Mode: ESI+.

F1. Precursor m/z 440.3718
95.0853;46 = C7H11+
97.1011;27 = C7H13+
109.1007;45 = C8H13+
111.1167;20 = C8H15+
123.1166;100 = C9H15+
167.1426;29 = C11H19O+
310.3440;23
328.0798;20
340.3213;18 = C21H42NO2+ loss of C5H8O2
377.3759;25
384.1426;27
384.2515;19
405.3739;30
422.3983;46
-> Tentative composition C26H50NO4+. (p = 0.77). RT 34.1 min.

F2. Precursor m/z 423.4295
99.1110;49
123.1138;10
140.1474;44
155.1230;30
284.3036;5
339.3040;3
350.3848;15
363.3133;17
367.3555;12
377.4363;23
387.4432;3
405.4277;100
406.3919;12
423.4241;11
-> Tentative composition C27H55N2O+. This scan alone may not settle the call. Much of the strong signal is not assigned to this ion. RT 34.3 min.

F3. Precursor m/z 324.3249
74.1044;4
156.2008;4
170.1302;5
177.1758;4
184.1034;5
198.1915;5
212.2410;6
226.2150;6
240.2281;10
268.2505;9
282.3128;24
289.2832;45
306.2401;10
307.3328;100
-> Tentative composition C21H42NO+. This scan alone may not settle the call. Much of the strong signal is not assigned to this ion. RT 33.7 min.

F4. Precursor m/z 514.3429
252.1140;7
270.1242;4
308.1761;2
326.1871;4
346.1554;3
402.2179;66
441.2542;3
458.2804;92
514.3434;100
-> Precursor loses C4H8 to 458.2804. Formula candidates: C31H49NO3P+ 0.21. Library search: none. RT 36.1 min.

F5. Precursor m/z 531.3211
209.1277;5
213.0302;6 = C9H10O4P+
269.0926;4
292.2011;40
293.2042;6
307.0724;4 = C15H16O5P+
307.1082;9 = C16H20O4P+
363.1654;40
419.1971;100 = C23H32O5P+ loss of C8H16
447.3557;3
456.3568;5
475.2590;23 = C27H40O5P+ loss of C4H8
512.4192;11
513.4223;5
-> Tentative composition C31H48O5P+. (p = 0.62). RT 32.4 min.

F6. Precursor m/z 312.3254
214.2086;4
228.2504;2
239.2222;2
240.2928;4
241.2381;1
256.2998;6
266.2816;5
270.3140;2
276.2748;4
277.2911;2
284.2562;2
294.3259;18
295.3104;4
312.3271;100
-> Ion formula C20H42NO+; adduct and structure open. This scan alone may not settle the call. RT 32.6 min.

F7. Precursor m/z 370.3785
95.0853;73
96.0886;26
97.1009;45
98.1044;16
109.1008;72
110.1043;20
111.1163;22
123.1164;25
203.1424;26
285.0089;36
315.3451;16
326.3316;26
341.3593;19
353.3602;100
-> Small ions: 123.1164 C9H15+, 111.1163 C8H15+, 109.1008 C8H13+, 97.1009 C7H13+, 95.0853 C7H11+. Formula: undetermined. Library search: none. RT 35.0 min.

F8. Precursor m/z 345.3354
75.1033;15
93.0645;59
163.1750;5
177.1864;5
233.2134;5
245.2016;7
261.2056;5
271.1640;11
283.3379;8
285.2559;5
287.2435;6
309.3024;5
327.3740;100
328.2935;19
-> Tentative composition C21H45O3+. Much of the strong signal is not assigned to this ion. RT 36.2 min.

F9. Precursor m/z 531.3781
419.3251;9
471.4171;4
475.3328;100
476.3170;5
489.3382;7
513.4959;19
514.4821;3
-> Formula candidates: C31H51N2O5+ 0.16. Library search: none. RT 33.5 min.

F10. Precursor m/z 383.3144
95.0853;33 = C7H11+
97.1009;19 = C7H13+
109.1009;24 = C8H13+
111.1166;12 = C8H15+
116.0702;8
123.1164;17 = C9H15+
137.1320;8 = C10H17+
249.2567;5 = C18H33+ loss of C5H10O4
267.2673;19 = C18H35O+ loss of C5H8O3
285.2774;4 = C18H37O2+ loss of C5H6O2
322.3456;6
323.3259;4
354.3719;7
383.3137;100 = C23H43O4+ (precursor)
-> Tentative composition C23H43O4+. (p = 0.56). RT 33.6 min.

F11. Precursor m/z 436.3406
97.0652;42 = C6H9O+
98.9840;100
111.1167;42 = C8H15+
121.1008;39 = C9H13+
123.0802;37 = C8H11O+
138.0909;62 = C8H12NO+
149.0217;34
151.1474;43 = C11H19+
152.0704;99 = C8H10NO2+
210.1486;43 = C12H20NO2+
266.2838;51 = C18H36N+ loss of C8H10O4
268.2986;46 = C18H38N+ loss of C8H8O4
296.2934;89 = C19H38NO+ loss of C7H8O3
418.3670;70
-> Tentative composition C26H46NO4+. (p = 0.86). RT 32.2 min.
Structure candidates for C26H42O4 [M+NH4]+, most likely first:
- Maxacalcitol, C=C1C(=CC=C2CCCC3(C)C2CCC3C(C)OCCC(C)(C)O)CC(O)CC1O 10%
- other 90%

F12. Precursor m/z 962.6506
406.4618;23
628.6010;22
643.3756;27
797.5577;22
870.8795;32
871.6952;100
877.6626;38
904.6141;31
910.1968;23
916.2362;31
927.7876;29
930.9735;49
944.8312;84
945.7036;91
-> Tentative composition C58H94NO6P2+. This ion alone may not settle the call. RT 36.8 min.

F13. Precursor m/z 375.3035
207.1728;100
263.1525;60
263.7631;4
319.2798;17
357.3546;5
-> Tentative composition C28H39+. This scan alone may not settle the call. Much of the strong signal is not assigned to this ion. RT 35.2 min.

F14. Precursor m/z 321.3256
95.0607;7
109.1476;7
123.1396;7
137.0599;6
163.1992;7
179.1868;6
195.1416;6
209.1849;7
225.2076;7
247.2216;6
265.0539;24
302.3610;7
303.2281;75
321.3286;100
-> Small ions: 95.0607 C5H7N2+. Formula: undetermined. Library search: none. RT 31.7 min.

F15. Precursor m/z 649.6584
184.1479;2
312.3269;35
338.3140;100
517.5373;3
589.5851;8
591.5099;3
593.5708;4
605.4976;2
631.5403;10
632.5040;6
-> Tentative composition C42H85N2O2+. Much of the strong signal is not assigned to this ion. RT 37.4 min.

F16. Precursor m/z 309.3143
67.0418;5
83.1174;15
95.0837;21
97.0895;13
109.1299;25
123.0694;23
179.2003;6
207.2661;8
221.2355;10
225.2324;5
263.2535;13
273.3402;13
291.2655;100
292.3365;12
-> Ion formula C21H41O+; adduct and structure open. This scan alone may not settle the call. Much of the strong signal is not assigned to this ion. RT 32.7 min.

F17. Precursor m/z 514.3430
252.1142;4
270.1240;2
308.1764;1
326.1867;3 = C17H29NO3P+ loss of C14H20
402.2180;40 = C23H33NO3P+ loss of C8H16
441.2565;1
458.2805;68 = C27H41NO3P+ loss of C4H8
514.3434;100 = C31H49NO3P+ (precursor)
-> Tentative composition C31H49NO3P+. This ion alone may not settle the call. (p = 0.67). RT 37.3 min.

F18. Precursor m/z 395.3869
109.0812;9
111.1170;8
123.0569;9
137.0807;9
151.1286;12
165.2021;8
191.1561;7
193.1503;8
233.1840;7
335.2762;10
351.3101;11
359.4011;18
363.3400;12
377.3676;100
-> Ion formula C26H51O2+; adduct and structure open. This scan alone may not settle the call. Much of the strong signal is not assigned to this ion. RT 33.7 min.

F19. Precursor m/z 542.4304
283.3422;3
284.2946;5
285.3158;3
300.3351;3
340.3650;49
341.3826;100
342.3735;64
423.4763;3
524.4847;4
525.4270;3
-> Tentative composition C31H58NO6+. The selected precursor is its M+2 isotope peak. RT 33.5 min.

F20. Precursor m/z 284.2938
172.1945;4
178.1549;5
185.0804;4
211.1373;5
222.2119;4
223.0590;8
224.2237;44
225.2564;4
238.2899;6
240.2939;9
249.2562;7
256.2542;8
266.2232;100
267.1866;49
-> Tentative composition C18H38NO+. Much of the strong signal is not assigned to this ion. RT 32.4 min.

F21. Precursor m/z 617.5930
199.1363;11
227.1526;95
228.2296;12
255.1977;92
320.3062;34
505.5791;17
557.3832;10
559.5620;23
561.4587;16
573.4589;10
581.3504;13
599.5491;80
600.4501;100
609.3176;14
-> Ion formula C38H78N2NaO2+; adduct and structure open. This ion alone may not settle the call. RT 35.0 min.

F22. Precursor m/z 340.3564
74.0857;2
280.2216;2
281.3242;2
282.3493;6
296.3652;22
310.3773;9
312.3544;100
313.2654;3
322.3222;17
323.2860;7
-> Tentative composition C22H46NO+. This scan alone may not settle the call. Much of the strong signal is not assigned to this ion. RT 35.6 min.

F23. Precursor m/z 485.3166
373.1913;14 = C22H30O3P+ loss of C8H16
429.2536;100 = C26H38O3P+ loss of C4H8
485.3164;15 = C30H46O3P+ (precursor)
-> Tentative composition C30H46O3P+. Class: Benzene and substituted derivatives. (p = 0.60). RT 36.0 min.

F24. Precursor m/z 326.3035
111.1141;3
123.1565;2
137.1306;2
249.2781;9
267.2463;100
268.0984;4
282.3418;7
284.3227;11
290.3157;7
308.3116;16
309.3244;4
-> Ion formula C20H40NO2+; adduct and structure open. Much of the strong signal is not assigned to this ion. RT 33.4 min.

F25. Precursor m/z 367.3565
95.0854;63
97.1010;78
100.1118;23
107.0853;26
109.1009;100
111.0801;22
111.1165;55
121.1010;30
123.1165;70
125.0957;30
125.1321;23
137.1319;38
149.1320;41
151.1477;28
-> Small ions: 151.1477 C11H19+, 149.1320 C11H17+, 137.1319 C10H17+, 125.1321 C9H17+, 123.1165 C9H15+, 121.1010 C9H13+, 111.1165 C8H15+, 109.1009 C8H13+, 107.0853 C8H11+, 100.1118 C6H14N+, 97.1010 C7H13+, 95.0854 C7H11+. Formula: undetermined. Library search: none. RT 35.6 min.

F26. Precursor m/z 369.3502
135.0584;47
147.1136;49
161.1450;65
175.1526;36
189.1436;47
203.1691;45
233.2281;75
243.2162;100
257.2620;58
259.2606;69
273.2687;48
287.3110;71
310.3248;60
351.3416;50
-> Ion formula C27H45+; adduct and structure open. This scan alone may not settle the call. Much of the strong signal is not assigned to this ion. RT 34.4 min.

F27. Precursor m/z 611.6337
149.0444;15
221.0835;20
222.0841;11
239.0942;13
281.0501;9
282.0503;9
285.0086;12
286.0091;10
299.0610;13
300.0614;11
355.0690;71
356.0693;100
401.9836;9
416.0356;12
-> Likely siloxane background ion. (p = 0.95). RT 35.1 min.

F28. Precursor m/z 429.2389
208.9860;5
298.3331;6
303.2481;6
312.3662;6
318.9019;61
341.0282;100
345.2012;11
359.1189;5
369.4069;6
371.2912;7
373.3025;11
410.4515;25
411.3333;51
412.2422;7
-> Likely siloxane background ion. This scan alone may not settle the call. (p = 0.93). RT 32.2 min.

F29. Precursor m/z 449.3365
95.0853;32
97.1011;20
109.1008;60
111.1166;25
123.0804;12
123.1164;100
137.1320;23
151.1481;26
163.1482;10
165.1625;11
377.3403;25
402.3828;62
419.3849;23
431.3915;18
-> Small ions: 165.1625 C12H21+, 163.1482 C12H19+, 151.1481 C11H19+, 137.1320 C10H17+, 123.1164 C9H15+, 123.0804 C8H11O+, 111.1166 C8H15+, 109.1008 C8H13+, 97.1011 C7H13+, 95.0853 C7H11+. Formula: undetermined. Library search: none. RT 36.3 min.

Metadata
Source: Homo sapiens
Instrument: LTQ Orbitrap Velos
Material: primary lung fibroblasts
Method: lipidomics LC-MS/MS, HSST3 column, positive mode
Treatment: mock infection (control)
Time: 24 h
Data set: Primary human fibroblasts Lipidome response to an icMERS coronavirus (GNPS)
